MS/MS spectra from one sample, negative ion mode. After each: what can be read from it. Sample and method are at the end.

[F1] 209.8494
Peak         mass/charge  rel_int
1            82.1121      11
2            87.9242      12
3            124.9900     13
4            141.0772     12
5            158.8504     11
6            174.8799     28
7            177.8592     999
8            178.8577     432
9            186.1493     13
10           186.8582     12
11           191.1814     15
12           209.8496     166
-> Reads as inorganic or metal-containing ion. Confidence 0.80. It comes off at 28.3 min. Energy setting: 21.5.

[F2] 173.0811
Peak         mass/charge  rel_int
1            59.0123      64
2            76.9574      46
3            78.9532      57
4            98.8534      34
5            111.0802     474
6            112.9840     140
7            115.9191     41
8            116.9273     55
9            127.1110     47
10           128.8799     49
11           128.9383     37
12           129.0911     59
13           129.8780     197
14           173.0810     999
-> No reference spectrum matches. Formula: undetermined. The spectrum may be mixed. It comes off at 28.5 min. Energy setting: 21.5.

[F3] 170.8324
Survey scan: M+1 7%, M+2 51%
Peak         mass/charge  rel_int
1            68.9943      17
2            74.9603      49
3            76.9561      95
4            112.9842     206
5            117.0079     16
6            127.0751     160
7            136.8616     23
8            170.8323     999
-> Reads as inorganic or metal-containing ion. Confidence 0.80. It comes off at 28.4 min. Energy setting: 21.5.

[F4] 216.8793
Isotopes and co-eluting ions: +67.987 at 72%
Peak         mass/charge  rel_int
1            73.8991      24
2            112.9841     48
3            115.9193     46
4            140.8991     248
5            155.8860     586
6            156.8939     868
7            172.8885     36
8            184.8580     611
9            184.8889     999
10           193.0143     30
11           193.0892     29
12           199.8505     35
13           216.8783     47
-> Reads as inorganic or metal-containing ion. Confidence 0.80. It comes off at 28.3 min. Energy setting: 21.5.

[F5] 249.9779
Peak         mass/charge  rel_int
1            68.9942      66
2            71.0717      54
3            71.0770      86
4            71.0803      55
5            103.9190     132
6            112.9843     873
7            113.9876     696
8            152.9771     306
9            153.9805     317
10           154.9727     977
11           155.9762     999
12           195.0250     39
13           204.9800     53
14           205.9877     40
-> Reads as inorganic or metal-containing ion. Confidence 0.80. The spectrum may be mixed. It comes off at 28.3 min. Energy setting: 21.5.

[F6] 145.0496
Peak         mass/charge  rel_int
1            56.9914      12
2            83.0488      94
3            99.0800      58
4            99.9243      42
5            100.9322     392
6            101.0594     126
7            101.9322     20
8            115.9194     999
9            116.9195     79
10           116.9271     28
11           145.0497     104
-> Reads as inorganic or metal-containing ion. Confidence 0.80. The spectrum may be mixed. It comes off at 28.3 min. Energy setting: 21.5.

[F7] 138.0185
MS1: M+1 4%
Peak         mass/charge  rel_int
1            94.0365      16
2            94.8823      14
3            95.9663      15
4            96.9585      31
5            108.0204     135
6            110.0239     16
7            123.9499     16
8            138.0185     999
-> Reads as inorganic or metal-containing ion. A better scan would help confirm this. Confidence 0.78. It comes off at 28.3 min. Energy setting: 21.5.

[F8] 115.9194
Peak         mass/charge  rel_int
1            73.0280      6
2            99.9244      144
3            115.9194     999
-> Reads as inorganic or metal-containing ion. A better scan would help confirm this. Confidence 0.78. It comes off at 28.4 min. Energy setting: 21.5.

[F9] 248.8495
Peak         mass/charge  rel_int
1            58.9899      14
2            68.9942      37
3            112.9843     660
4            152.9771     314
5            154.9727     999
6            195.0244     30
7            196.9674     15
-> Reads as inorganic or metal-containing ion. Confidence 0.80. The spectrum may be mixed. It comes off at 28.3 min. Energy setting: 21.5.

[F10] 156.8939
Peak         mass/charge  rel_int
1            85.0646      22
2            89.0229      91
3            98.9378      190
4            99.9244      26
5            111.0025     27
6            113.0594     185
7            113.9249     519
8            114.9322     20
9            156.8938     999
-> Reads as inorganic or metal-containing ion. Confidence 0.80. The spectrum may be mixed. It comes off at 28.4 min. Energy setting: 21.5.

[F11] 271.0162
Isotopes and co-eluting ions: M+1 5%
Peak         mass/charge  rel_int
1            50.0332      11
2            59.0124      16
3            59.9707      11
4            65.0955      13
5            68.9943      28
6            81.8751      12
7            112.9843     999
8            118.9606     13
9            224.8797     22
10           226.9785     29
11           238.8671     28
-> Reads as inorganic or metal-containing ion. Confidence 0.80. It comes off at 28.3 min. Energy setting: 21.5.

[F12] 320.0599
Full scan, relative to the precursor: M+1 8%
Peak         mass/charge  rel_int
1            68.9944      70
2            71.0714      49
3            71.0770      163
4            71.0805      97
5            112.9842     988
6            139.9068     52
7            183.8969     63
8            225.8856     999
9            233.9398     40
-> Reads as inorganic or metal-containing ion. Confidence 0.80. It comes off at 28.5 min. Energy setting: 21.5.

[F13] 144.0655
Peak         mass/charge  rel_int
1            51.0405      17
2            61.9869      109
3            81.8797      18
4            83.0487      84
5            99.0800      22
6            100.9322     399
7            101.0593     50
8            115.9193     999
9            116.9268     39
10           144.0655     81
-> Reads as inorganic or metal-containing ion. Confidence 0.80. It comes off at 28.4 min. Energy setting: 21.5.

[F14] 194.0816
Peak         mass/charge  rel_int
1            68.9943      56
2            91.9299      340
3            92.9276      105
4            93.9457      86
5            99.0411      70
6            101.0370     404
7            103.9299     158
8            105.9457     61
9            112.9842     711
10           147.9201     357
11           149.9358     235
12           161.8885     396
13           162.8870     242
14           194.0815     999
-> Reads as inorganic or metal-containing ion. A better scan would help confirm this. Confidence 0.78. The spectrum may be mixed. It comes off at 28.4 min. Energy setting: 21.5.

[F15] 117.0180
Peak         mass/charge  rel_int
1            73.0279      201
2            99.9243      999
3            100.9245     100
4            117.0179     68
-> Reads as inorganic or metal-containing ion. Confidence 0.80. The spectrum may be mixed. It comes off at 28.3 min. Energy setting: 21.5.

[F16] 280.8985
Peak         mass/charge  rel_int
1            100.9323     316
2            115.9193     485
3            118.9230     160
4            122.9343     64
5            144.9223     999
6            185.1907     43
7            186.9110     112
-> Reads as inorganic or metal-containing ion. Confidence 0.80. It comes off at 28.4 min. Energy setting: 21.5.

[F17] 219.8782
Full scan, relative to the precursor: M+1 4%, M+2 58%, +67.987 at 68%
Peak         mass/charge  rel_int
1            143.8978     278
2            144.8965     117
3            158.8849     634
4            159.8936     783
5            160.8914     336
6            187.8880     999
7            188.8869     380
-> Reads as inorganic or metal-containing ion. Confidence 0.80. It comes off at 28.5 min. Energy setting: 21.5.

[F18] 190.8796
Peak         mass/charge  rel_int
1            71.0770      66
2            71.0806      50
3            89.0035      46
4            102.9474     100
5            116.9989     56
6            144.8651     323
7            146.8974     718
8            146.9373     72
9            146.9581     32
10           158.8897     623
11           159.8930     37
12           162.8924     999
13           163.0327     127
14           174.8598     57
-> Reads as inorganic or metal-containing ion. Confidence 0.80. The spectrum may be mixed. It comes off at 28.6 min. Energy setting: 21.5.

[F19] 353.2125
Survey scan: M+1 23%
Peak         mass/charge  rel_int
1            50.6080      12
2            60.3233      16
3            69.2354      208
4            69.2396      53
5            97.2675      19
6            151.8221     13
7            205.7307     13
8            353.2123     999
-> Ion formula probably C23H29O3-. A better scan would help confirm this. It comes off at 28.3 min. Energy setting: 21.5.

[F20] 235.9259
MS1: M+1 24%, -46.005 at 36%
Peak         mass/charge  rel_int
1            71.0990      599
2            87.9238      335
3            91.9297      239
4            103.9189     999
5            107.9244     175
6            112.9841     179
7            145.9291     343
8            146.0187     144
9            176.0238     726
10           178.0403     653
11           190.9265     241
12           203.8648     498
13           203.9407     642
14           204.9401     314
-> Reads as inorganic or metal-containing ion. Confidence 0.80. It comes off at 28.3 min. Energy setting: 21.5.

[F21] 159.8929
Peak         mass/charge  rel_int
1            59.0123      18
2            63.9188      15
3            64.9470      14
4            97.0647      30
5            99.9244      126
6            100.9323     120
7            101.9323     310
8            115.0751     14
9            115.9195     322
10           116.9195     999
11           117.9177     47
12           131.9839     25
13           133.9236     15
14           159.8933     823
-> Reads as inorganic or metal-containing ion. Confidence 0.80. The spectrum may be mixed. It comes off at 28.3 min. Energy setting: 21.5.

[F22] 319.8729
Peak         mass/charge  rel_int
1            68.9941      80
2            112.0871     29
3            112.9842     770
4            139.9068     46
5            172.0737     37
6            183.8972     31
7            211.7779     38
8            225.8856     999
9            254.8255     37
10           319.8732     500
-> Reads as inorganic or metal-containing ion. Confidence 0.80. It comes off at 28.4 min. Energy setting: 21.5.

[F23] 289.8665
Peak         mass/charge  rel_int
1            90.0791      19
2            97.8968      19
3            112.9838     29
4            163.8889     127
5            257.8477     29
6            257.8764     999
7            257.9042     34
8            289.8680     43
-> Reads as inorganic or metal-containing ion. A better scan would help confirm this. Confidence 0.78. It comes off at 28.5 min. Energy setting: 21.5.

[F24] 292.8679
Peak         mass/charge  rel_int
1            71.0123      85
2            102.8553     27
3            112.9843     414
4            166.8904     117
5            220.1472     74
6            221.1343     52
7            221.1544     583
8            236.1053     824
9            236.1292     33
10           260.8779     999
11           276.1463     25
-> Reads as inorganic or metal-containing ion. A better scan would help confirm this. Confidence 0.78. The spectrum may be mixed. It comes off at 28.5 min. Energy setting: 21.5.

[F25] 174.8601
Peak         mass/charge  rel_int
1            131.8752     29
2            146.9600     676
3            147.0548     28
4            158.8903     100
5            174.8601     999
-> Reads as inorganic or metal-containing ion. Confidence 0.80. The spectrum may be mixed. It comes off at 28.5 min. Energy setting: 21.5.

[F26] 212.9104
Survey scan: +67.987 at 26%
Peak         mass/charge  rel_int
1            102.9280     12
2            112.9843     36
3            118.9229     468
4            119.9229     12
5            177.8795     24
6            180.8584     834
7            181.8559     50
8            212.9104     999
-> Reads as inorganic or metal-containing ion. Confidence 0.80. It comes off at 28.3 min. Energy setting: 21.5.

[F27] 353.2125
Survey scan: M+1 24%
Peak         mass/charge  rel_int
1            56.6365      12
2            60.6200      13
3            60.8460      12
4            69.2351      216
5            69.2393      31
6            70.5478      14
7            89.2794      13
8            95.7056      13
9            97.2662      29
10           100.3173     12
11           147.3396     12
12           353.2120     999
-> Ion formula probably C23H29O3-. A better scan would help confirm this. It comes off at 28.5 min. Energy setting: 21.5.

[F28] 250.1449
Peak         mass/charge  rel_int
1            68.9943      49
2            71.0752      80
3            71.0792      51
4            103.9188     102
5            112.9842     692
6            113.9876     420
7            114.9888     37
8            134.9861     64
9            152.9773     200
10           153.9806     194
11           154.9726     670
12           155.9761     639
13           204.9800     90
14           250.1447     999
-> Reads as inorganic or metal-containing ion. Confidence 0.80. The spectrum may be mixed. It comes off at 28.4 min. Energy setting: 21.5.

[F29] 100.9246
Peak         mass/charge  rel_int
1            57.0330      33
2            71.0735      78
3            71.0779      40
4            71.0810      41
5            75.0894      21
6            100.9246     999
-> Reads as inorganic or metal-containing ion. A better scan would help confirm this. Confidence 0.78. The spectrum may be mixed. It comes off at 28.4 min. Energy setting: 21.5.

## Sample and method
Sample origin: Solanum lycopersicum
Instrument: Thermo Q Exactive Plus Orbitrap
Treatment: hypoxia (48 h waterlogging)
Method: C30 reversed phase, negative mode
Strain: Moneymaker
Material: roots
Extract: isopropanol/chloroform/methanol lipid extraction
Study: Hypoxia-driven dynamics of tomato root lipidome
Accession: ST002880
